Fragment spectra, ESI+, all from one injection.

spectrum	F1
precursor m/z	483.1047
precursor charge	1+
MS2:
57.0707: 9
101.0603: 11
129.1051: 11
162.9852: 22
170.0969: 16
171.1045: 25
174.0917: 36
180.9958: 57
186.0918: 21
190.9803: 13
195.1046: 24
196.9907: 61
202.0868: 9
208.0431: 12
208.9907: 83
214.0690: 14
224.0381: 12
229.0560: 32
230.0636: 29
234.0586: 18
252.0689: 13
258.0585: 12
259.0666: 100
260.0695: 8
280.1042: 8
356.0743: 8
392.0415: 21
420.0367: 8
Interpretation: Precursor loses C3H9NO2 to 392.0415. Small ions: 101.0603 C5H9O2+, 57.0707 C4H9+. Formula candidates: C24H23N2O5S2+ (100% of fragment height). tR 1171 s.

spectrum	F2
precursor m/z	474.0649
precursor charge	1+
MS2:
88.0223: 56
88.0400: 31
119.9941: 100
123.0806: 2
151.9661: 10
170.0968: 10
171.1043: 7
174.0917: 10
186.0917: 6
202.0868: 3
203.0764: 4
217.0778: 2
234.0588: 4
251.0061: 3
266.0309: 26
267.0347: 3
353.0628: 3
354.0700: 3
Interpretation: Small ions: 88.0400 C3H6NO2+. Formula candidates: C17H20N3O9S2+ (91% of fragment height). tR 1170 s.

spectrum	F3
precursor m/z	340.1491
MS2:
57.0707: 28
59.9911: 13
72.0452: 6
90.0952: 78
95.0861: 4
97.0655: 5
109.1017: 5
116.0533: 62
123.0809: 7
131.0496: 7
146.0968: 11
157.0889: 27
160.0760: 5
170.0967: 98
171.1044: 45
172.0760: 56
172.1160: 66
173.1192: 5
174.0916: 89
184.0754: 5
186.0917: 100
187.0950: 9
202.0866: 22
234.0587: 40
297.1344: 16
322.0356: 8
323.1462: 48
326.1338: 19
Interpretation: Small ions: 146.0968 C10H12N+, 123.0809 C8H11O+, 72.0452 C3H6NO+, 57.0707 C4H9+. tR 1172 s.

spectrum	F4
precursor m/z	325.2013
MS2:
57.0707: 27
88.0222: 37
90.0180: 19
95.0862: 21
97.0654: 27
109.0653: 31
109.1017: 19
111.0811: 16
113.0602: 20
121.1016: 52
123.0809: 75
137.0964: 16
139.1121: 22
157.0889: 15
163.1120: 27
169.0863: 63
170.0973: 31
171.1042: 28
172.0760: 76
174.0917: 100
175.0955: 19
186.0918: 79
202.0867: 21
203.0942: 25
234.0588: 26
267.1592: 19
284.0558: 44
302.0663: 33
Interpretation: Small ions: 123.0809 C8H11O+, 121.1016 C9H13+, 113.0602 C6H9O2+, 111.0811 C7H11O+, 109.1017 C8H13+, 109.0653 C7H9O+, 97.0654 C6H9O+, 95.0862 C7H11+, 57.0707 C4H9+. tR 1171 s.

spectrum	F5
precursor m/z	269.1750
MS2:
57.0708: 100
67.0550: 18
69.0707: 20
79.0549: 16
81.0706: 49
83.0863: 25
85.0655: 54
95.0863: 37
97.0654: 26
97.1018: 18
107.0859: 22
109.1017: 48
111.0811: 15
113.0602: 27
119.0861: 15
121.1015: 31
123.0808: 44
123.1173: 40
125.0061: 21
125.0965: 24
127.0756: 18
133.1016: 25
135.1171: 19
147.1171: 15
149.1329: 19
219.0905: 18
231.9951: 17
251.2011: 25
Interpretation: Ion C15H25O4+, likely [M+H]+ of C15H24O4; structure open. tR 1171 s.
Peaks: 57.0708 C4H9+; 67.0550 C5H7+; 69.0707 C5H9+; 79.0549 C6H7+; 81.0706 C6H9+; 83.0863 C6H11+; 85.0655 C5H9O+; 95.0863 C7H11+; 97.0654 C6H9O+; 97.1018 C7H13+; 107.0859 C8H11+; 109.1017 C8H13+; 111.0811 C7H11O+; 113.0602 C6H9O2+; 119.0861 C9H11+; 121.1015 C9H13+; 123.0808 C8H11O+; 123.1173 C9H15+; 125.0965 C8H13O+; 127.0756 C7H11O2+; 133.1016 C10H13+; 135.1171 C10H15+; 147.1171 C11H15+; 149.1329 C11H17+

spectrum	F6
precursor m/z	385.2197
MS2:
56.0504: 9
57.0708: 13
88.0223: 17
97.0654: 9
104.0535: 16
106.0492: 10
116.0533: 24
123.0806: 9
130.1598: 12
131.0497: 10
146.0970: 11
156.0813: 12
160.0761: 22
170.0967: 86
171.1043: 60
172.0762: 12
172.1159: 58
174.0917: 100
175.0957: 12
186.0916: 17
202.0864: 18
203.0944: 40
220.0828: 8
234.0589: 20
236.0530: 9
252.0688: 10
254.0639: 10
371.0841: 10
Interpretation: Small ions: 156.0813 C11H10N+, 146.0970 C10H12N+, 130.1598 C8H20N+, 97.0654 C6H9O+, 57.0708 C4H9+, 56.0504 C3H6N+. tR 1170 s.

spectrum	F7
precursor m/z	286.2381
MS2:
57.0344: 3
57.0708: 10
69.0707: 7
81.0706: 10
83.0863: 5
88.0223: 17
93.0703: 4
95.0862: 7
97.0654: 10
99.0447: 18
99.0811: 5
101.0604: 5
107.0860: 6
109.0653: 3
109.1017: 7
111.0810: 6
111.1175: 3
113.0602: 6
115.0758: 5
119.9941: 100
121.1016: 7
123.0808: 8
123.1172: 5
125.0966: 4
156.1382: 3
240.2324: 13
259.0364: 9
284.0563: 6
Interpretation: Best ion formula, uncertain: C16H32NO3+. Much of the strong signal is not assigned to this ion. tR 1167 s.

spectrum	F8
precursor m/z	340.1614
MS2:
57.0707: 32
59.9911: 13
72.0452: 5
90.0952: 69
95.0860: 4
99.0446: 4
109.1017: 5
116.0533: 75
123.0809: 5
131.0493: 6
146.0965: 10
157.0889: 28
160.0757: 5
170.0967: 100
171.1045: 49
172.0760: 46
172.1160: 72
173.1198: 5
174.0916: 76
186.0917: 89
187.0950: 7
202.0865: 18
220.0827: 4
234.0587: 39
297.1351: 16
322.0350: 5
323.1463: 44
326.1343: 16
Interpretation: Small ions: 146.0965 C10H12N+, 123.0809 C8H11O+, 109.1017 C8H13+, 57.0707 C4H9+. Formula candidates: C13H26NO9+ (50% of fragment height). tR 1172 s.

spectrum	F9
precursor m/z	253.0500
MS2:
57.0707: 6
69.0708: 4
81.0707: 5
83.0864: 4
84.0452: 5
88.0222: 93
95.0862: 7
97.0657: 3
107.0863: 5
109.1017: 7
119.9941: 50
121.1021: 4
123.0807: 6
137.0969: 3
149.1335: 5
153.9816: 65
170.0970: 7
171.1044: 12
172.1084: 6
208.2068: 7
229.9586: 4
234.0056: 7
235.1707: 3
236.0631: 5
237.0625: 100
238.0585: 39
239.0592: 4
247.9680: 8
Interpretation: Small ions: 57.0707 C4H9+. tR 1170 s.

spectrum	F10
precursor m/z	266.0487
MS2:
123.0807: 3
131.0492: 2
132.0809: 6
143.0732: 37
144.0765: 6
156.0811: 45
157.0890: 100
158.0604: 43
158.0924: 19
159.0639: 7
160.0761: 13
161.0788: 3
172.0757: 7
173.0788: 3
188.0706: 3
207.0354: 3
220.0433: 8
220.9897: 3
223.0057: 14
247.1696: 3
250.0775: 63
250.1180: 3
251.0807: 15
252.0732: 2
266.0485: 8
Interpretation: Best ion formula, uncertain: C12H12NO4S+. tR 1167 s.
Peaks: 132.0809 C9H10N+; 143.0732 C10H9N+•; 156.0811 C11H10N+; 157.0890 C11H11N+•; 158.0604 C10H8NO+; 160.0761 C10H10NO+; 172.0757 C11H10NO+ (CH2O3S lost); 220.0433 C11H10NO2S+ (CH2O2 lost); 266.0485 precursor

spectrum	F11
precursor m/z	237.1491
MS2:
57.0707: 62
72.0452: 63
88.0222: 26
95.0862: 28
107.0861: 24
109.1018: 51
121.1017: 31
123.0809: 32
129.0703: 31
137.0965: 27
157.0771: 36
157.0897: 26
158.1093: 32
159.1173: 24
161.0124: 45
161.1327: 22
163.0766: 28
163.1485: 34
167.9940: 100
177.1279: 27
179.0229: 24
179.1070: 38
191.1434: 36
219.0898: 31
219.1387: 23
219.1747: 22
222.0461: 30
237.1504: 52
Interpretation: Ion formula C14H21O3+; adduct and structure open. tR 1172 s.
Peaks: 57.0707 C4H9+; 95.0862 C7H11+; 107.0861 C8H11+; 109.1018 C8H13+; 121.1017 C9H13+; 123.0809 C8H11O+; 129.0703 C10H9+; 137.0965 C9H13O+; 158.1093 C12H14+•; 159.1173 C12H15+ (C2H6O3 lost); 161.1327 C12H17+ (C2H4O3 lost); 163.0766 C10H11O2+ (C4H10O lost); 163.1485 C12H19+ (C2H2O3 lost); 177.1279 C12H17O+ (C2H4O2 lost); 179.1070 C11H15O2+ (C3H6O lost); 191.1434 C13H19O+ (CH2O2 lost); 219.1387 C14H19O2+ (H2O lost); 237.1504 precursor

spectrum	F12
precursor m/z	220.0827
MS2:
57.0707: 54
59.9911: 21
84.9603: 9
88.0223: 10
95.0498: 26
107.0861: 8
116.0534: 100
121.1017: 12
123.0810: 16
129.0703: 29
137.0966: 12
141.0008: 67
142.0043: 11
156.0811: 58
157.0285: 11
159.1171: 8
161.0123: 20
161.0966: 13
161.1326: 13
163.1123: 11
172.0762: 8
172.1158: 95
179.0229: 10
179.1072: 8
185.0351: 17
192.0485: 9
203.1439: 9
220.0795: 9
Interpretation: Small ions: 57.0707 C4H9+. tR 1170 s.

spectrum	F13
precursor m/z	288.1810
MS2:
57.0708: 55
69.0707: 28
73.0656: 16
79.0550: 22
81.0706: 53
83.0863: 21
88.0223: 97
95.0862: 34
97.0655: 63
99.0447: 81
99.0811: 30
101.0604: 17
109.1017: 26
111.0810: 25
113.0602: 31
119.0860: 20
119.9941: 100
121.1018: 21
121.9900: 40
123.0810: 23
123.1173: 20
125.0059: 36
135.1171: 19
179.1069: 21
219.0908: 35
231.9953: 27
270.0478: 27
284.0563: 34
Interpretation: Best ion formula, uncertain: C14H26NO5+. tR 1169 s.
Peaks: 57.0708 C4H9+; 69.0707 C5H9+; 73.0656 C4H9O+; 79.0550 C6H7+; 81.0706 C6H9+; 83.0863 C6H11+; 95.0862 C7H11+; 97.0655 C6H9O+; 99.0447 C5H7O2+; 99.0811 C6H11O+; 101.0604 C5H9O2+; 109.1017 C8H13+; 111.0810 C7H11O+; 113.0602 C6H9O2+; 119.0860 C9H11+; 119.9941 C2H2NO5+; 121.1018 C9H13+; 123.0810 C8H11O+; 123.1173 C9H15+; 135.1171 C10H15+; 179.1069 C11H15O2+

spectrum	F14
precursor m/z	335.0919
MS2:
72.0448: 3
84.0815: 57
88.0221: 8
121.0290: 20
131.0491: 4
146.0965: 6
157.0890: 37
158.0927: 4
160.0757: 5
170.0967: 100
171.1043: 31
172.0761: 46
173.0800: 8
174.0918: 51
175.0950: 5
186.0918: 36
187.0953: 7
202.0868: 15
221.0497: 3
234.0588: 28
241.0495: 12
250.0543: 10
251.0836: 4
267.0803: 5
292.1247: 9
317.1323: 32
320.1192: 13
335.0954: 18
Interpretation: Reads as calcium adduct ion (CaC15H18N3O2Na+). tR 1167 s.

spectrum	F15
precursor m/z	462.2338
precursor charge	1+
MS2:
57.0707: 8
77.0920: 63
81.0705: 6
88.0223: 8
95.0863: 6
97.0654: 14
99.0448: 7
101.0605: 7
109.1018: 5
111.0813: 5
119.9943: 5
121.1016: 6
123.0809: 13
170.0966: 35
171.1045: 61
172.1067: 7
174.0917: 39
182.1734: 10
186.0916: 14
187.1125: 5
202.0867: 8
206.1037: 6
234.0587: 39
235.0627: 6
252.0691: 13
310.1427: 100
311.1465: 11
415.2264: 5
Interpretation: Best ion formula, uncertain: C21H36NO10+. This spectrum alone may not be enough to confirm it. tR 1172 s.
Peaks: 57.0707 C4H9+; 81.0705 C6H9+; 95.0863 C7H11+; 97.0654 C6H9O+; 99.0448 C5H7O2+; 101.0605 C5H9O2+; 109.1018 C8H13+; 111.0813 C7H11O+; 121.1016 C9H13+; 123.0809 C8H11O+; 186.0916 C12H12NO+; 187.1125 C13H15O+; 202.0867 C12H12NO2+; 206.1037 C8H16NO5+; 310.1427 C16H22O6+•

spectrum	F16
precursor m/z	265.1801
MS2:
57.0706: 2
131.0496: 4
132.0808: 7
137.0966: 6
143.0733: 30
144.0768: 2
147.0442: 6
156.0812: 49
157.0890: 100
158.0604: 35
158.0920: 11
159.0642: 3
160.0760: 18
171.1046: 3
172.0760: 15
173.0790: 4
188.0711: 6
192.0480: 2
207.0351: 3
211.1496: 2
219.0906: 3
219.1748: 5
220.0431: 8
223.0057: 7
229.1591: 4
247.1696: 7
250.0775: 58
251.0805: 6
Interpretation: Ion formula C16H25O3+; adduct and structure open. This ion alone may not settle the call. Much of the strong signal is not assigned to this ion. tR 1169 s.

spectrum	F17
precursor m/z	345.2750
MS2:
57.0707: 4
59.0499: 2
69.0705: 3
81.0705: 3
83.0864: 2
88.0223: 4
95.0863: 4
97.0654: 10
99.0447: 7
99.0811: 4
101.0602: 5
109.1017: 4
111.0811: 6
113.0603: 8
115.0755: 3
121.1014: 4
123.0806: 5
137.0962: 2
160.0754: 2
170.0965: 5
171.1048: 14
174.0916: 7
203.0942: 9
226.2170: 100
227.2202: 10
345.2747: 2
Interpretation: Small ions: 113.0603 C6H9O2+, 111.0811 C7H11O+, 101.0602 C5H9O2+, 99.0447 C5H7O2+, 97.0654 C6H9O+. Formula candidates: C18H37N2O4+ (81% of fragment height). tR 1171 s.

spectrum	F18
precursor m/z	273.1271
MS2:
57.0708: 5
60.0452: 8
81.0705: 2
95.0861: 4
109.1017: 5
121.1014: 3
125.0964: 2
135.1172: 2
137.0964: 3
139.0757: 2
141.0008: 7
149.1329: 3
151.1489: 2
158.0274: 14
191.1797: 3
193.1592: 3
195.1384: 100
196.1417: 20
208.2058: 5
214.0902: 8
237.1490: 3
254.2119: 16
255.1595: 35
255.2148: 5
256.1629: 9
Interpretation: Small ions: 109.1017 C8H13+, 60.0452 C2H6NO+. tR 1170 s.

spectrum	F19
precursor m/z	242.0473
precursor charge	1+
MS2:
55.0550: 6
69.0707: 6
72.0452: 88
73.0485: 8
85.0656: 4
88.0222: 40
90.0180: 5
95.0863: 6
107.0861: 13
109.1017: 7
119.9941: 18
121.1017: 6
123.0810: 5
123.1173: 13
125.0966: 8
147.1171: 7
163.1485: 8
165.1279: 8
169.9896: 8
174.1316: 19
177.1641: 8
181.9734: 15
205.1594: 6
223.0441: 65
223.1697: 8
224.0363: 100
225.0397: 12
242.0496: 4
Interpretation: Small ions: 107.0861 C8H11+, 95.0863 C7H11+, 72.0452 C3H6NO+, 69.0707 C5H9+, 55.0550 C4H7+. tR 1168 s.

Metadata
Source given for the study: environmental samples
This injection: material: fracking fluid; method: amino acid targeted analysis
Data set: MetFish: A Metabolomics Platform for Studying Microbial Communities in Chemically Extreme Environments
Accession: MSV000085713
